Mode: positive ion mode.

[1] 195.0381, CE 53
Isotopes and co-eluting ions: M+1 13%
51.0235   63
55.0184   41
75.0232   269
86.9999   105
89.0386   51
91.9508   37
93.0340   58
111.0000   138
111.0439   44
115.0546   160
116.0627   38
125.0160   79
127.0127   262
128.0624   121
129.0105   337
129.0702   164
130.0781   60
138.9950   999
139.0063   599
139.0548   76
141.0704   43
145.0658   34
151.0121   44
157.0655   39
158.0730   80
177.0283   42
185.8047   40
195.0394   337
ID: Ion C11H10ClO+, likely [M+H]+ of C11H9ClO; structure open. What was isolated is the M+2 isotope of that ion. Eluted at 377 s.

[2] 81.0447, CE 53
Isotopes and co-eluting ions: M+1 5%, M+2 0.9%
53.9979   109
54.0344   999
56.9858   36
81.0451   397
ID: Ion C4H5N2+, likely [M+H]+ of C4H4N2; structure open. Eluted at 370 s.
Possible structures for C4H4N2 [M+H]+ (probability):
  Pyrimidine, c1cncnc1 37%
  Pyrazine, c1cnccn1 21%
  Pyridazine, c1ccnnc1 7%
  not listed 35%
Peak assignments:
  81.0451 precursor
  54.0344 C3H4N+

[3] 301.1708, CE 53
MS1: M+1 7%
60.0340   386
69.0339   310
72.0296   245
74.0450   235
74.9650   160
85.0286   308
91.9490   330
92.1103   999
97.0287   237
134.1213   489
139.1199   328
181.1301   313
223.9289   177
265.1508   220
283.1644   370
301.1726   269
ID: Neutral losses: 2 H2O to 265.1508, C6H10O5 to 139.1199. Formula: undetermined. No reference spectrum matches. Eluted at 363 s.

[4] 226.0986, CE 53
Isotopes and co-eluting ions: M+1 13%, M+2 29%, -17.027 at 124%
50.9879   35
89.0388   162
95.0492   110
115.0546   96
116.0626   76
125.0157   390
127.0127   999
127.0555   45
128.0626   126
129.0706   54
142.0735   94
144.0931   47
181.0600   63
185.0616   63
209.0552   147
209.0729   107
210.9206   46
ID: The ion is C12H17ClNO+. Much of the strong signal is not assigned to this ion. Eluted at 377 s.

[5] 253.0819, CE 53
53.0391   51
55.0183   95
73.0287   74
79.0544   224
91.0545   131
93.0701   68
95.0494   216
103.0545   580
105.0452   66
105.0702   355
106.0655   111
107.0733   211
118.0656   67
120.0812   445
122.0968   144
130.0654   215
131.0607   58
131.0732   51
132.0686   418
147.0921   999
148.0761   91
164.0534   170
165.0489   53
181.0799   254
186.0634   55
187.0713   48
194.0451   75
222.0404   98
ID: Ion C13H15ClNO2+, likely [M+H]+ of C13H14ClNO2; structure open. What was isolated is the M+1 isotope of that ion. The spectrum may be mixed. Eluted at 370 s.

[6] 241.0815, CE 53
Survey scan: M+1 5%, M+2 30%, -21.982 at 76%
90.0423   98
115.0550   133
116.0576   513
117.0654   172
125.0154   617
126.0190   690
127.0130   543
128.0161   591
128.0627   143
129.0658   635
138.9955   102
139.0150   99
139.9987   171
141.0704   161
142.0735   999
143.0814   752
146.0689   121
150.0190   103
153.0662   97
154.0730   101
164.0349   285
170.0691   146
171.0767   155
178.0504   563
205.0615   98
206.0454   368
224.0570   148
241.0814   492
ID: The ion is C12H15ClNO2+. What was isolated is the M+1 isotope of that ion. Eluted at 367 s.

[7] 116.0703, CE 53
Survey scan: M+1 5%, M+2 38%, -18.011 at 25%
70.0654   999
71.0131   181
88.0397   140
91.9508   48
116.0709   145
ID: Ion C5H10NO2+, likely [M+H]+ of C5H9NO2; structure open. Likely class: Carboxylic acids and derivatives. Eluted at 364 s.
Possible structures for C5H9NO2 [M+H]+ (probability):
  Proline, O=C(O)C1CCCN1 41%
  not listed 59%
Peak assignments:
  116.0709 precursor
  88.0397 C3H6NO2+
  71.0131 C3H3O2+
  70.0654 C4H8N+

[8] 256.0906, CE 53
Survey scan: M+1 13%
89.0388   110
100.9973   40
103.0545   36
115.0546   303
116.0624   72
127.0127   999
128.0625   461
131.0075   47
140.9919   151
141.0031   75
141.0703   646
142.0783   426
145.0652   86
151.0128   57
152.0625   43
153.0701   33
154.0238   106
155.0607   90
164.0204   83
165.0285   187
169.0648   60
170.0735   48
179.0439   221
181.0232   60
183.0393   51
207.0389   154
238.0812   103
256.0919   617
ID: Best ion formula, uncertain: C13H17ClNO2+. What was isolated is the M+2 isotope of that ion. Eluted at 370 s.

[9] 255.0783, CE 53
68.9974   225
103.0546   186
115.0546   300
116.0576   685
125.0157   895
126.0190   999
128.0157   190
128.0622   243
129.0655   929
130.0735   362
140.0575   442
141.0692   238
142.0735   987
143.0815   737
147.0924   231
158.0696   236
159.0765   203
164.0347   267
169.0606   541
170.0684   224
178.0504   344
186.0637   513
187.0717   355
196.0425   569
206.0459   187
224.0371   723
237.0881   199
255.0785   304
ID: Neutral losses: CH5N to 224.0371. Formula: undetermined. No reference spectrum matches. The spectrum may be mixed. Eluted at 373 s.

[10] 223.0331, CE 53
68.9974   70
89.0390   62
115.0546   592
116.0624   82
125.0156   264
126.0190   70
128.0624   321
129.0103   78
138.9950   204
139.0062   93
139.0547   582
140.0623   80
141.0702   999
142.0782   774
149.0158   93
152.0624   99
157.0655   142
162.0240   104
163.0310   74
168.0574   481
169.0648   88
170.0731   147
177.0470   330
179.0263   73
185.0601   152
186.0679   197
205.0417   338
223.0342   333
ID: Ion C12H10ClO2+, likely [M+H]+ of C12H9ClO2; structure open. What was isolated is the M+2 isotope of that ion. The spectrum may be mixed. Eluted at 374 s.

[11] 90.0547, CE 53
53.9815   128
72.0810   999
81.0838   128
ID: The ion is C3H8NO2+. Much of the strong signal is not assigned to this ion. Eluted at 364 s.

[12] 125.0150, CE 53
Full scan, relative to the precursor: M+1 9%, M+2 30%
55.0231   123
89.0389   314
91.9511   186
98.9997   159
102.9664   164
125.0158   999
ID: Best ion formula, uncertain: C7H6Cl+. Eluted at 376 s.
Peak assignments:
  125.0158 precursor
  98.9997 C5H4Cl+
  89.0389 C7H5+

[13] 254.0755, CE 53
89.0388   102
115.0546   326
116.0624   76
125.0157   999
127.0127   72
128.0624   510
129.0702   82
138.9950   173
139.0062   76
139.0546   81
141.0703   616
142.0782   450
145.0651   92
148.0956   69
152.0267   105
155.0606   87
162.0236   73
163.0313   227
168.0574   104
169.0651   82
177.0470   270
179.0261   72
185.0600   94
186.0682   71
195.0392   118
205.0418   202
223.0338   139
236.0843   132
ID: Likely calcium adduct ion: CaC10H18N2OS+. The spectrum may be mixed. Eluted at 370 s.

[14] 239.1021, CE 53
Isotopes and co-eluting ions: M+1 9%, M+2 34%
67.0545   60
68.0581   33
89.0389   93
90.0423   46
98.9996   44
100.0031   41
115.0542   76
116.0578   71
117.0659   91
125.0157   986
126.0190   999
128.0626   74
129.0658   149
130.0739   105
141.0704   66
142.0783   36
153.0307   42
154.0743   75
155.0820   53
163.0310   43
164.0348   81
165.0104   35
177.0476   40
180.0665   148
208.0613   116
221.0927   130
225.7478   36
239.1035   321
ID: The ion is C13H17ClNO+. What was isolated is the M+1 isotope of that ion. Eluted at 374 s.

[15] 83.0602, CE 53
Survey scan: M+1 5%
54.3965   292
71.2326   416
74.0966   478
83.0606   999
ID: The ion is C4H7N2+. This scan alone may not settle the call. Much of the strong signal is not assigned to this ion. Eluted at 366 s.

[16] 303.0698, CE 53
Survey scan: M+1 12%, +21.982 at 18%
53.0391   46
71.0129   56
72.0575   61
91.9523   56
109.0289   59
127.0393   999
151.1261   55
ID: Best ion formula, uncertain: C12H15O9+. This scan alone may not settle the call. Eluted at 364 s.
Possible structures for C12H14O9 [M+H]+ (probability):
  O=C(O)C1OC(Oc2cc(O)cc(O)c2)C(O)C(O)C1O 15%
  O=C(O)C1OC(Oc2ccc(O)cc2O)C(O)C(O)C1O 4%
  not listed 81%
Peak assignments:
  127.0393 C6H7O3+
  109.0289 C6H5O2+
  71.0129 C3H3O2+
  53.0391 C4H5+

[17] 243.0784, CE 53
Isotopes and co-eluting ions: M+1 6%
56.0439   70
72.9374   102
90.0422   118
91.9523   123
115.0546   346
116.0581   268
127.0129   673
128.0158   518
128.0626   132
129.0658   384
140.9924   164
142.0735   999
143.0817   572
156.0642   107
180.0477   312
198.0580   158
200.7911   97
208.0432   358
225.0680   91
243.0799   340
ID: Neutral losses: H2O + NH3 to 208.0432, CH3NO to 198.0580. Formula: undetermined. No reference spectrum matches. Eluted at 374 s.

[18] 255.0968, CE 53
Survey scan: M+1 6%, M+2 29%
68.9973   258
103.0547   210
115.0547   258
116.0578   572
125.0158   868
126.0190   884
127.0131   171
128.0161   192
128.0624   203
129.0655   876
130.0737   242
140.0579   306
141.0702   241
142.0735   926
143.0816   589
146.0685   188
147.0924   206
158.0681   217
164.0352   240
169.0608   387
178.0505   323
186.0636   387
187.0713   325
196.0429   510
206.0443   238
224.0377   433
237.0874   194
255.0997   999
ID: Best ion formula, uncertain: C13H17ClNO2+. What was isolated is the M+1 isotope of that ion. Eluted at 373 s.

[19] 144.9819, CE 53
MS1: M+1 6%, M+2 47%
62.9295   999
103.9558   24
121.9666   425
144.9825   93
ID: Likely inorganic or metal-containing ion. Eluted at 367 s.

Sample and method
Sample origin: Rattus norvegicus
Instrument: Thermo Q Exactive Orbitrap
Study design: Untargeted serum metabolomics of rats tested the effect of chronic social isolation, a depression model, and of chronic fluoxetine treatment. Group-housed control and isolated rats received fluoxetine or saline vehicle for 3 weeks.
This injection: health: control (group housed); time: 3 weeks treatment; treatment: vehicle (saline); material: serum; group: Control
Title: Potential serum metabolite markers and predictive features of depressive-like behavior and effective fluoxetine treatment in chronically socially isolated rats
